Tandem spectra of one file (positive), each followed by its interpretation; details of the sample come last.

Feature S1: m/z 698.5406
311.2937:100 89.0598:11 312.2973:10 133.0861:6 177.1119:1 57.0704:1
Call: [M+NH4]+ of C36H72O11; probably CCCCCCCCCCCCCCCCCC(=O)OCCOCCOCCOCCOCCOCCOCCOCCOCCO or a near isomer. Likely class: Fatty Acyls. (p = 0.74). Observed at 586 s.
Possible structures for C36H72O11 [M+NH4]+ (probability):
CCCCCCCCCCCCCCCCCC(=O)OCCOCCOCCOCCOCCOCCOCCOCCOCCO 74%
other 26%
Peaks:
311.2937 = C20H39O2+
133.0861 = C6H13O3+
89.0598 = C4H9O2+

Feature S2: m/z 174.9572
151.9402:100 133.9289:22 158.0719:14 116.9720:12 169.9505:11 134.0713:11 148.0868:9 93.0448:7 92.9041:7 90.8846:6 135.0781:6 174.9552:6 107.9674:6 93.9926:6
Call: Likely inorganic or metal-containing ion. (p = 0.80). Observed at 566 s.

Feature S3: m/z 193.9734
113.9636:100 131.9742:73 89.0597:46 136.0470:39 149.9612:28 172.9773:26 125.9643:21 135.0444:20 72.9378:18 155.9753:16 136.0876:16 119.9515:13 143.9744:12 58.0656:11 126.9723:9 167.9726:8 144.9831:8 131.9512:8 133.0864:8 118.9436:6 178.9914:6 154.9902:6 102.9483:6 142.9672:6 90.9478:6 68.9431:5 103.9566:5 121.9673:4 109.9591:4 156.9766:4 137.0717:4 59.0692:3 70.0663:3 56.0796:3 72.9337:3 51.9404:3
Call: Likely inorganic or metal-containing ion. (p = 0.80). Observed at 555 s.

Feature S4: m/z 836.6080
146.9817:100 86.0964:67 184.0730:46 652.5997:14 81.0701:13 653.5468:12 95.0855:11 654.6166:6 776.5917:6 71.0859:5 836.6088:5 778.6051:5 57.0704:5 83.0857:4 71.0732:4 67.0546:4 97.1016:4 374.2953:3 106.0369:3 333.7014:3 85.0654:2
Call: Ion formula probably C48H85NO8P+. What was isolated is the M+2 isotope of that ion. (p = 0.83). Observed at 579 s.

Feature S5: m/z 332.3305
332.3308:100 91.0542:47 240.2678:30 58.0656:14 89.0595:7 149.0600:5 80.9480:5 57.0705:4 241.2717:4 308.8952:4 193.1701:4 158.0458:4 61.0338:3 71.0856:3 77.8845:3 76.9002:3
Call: [M]+ of C23H42N; probably Benzyl-dimethyl-tetradecylammonium, CCCCCCCCCCCCCC[N+](C)(C)Cc1ccccc1 or a near isomer. Likely class: Benzene and substituted derivatives. A better scan would help confirm this. (p = 0.76). Observed at 501 s.
Possible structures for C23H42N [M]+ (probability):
Benzyl-dimethyl-tetradecylammonium, CCCCCCCCCCCCCC[N+](C)(C)Cc1ccccc1 30%
other 70%
Peaks:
332.3308 = C23H42N+ precursor
240.2678 = C16H34N+ (C7H8 lost)
91.0542 = C7H7+
71.0856 = C5H11+
58.0656 = C3H8N+
57.0705 = C4H9+

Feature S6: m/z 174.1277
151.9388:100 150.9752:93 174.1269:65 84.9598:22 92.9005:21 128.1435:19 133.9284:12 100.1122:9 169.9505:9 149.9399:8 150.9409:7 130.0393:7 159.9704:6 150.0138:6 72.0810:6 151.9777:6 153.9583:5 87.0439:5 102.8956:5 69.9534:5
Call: Unknown. Observed at 525 s.

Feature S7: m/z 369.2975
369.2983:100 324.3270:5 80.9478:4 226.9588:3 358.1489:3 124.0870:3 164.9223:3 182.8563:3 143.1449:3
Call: Composition C20H42NaO4+; not identified further. Another ion of the same compound would help confirm this. Observed at 539 s.

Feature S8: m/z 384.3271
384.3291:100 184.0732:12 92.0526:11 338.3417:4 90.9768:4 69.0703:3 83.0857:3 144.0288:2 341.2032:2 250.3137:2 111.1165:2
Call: No annotation. Observed at 575 s.

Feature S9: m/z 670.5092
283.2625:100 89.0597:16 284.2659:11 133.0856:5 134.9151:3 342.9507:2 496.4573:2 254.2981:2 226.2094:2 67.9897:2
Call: Tentatively CCCCCCCCCCCCCCCC(=O)OCCOCCOCCOCCOCCOCCOCCOCCOCCO or a related isomer (C34H68O11, [M+NH4]+). Likely class: Fatty Acyls. (p = 0.70). Observed at 550 s.
Possible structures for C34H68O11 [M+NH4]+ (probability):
CCCCCCCCCCCCCCCC(=O)OCCOCCOCCOCCOCCOCCOCCOCCOCCO 70%
other 30%
Peaks:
283.2625 = C18H35O2+
133.0856 = C6H13O3+
89.0597 = C4H9O2+

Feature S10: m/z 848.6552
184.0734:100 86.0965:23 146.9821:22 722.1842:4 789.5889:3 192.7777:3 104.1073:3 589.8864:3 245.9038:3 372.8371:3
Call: Ion formula probably C50H91NO7P+. A better scan would help confirm this. (p = 0.55). Observed at 593 s.
Peaks:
184.0734 = C5H15NO4P+
86.0965 = C5H12N+

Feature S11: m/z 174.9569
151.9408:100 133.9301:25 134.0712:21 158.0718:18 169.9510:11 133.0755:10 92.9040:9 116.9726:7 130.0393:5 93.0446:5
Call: Likely inorganic or metal-containing ion. (p = 0.80). Observed at 596 s.

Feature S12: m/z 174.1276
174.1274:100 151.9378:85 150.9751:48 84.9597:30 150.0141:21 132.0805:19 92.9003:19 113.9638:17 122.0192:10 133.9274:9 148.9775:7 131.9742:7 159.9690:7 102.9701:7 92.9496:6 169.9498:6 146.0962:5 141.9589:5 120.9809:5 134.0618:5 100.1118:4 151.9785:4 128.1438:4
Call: Ion formula probably C12H16N+. Possibly formed in the source. Some main peaks are unassigned, so the spectrum may be mixed. Observed at 494 s.

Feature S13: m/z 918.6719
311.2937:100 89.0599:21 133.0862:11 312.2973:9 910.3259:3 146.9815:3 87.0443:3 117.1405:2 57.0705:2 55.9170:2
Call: Tentatively CCCCCCCCCCCCCCCCCC(=O)OCCOCCOCCOCCOCCOCCOCCOCCOCCOCCOCCOCCOCCOCCO or a related isomer (C46H92O16, [M+NH4]+). Likely class: Fatty Acyls. (p = 0.70). Observed at 581 s.
Possible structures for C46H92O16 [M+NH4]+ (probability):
CCCCCCCCCCCCCCCCCC(=O)OCCOCCOCCOCCOCCOCCOCCOCCOCCOCCOCCOCCOCCOCCO 70%
other 30%
Peaks:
311.2937 = C20H39O2+
133.0862 = C6H13O3+
89.0599 = C4H9O2+

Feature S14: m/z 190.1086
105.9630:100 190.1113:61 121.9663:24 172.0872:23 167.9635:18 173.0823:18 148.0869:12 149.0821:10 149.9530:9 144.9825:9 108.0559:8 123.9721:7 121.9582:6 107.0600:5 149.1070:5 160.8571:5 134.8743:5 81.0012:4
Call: Precursor loses NH3 to 173.0823. Observed at 536 s.

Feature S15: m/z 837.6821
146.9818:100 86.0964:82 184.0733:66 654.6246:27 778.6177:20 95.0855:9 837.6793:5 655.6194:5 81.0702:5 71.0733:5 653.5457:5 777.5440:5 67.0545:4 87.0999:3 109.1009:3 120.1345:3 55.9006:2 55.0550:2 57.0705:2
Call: Likely the lipid SM 42:1;O2 (C47H95N2O6P, [M+Na]+). A better scan would help confirm this. (p = 0.76). Observed at 583 s.
Peaks:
837.6793 = C47H95N2NaO6P+ precursor
146.9818 = C2H5NaO4P+
95.0855 = C7H11+
86.0964 = C5H12N+
81.0702 = C6H9+

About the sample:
MS platform: Q Exactive
Run type: blank
Method: Kinetex 1.7 um C18
Dataset: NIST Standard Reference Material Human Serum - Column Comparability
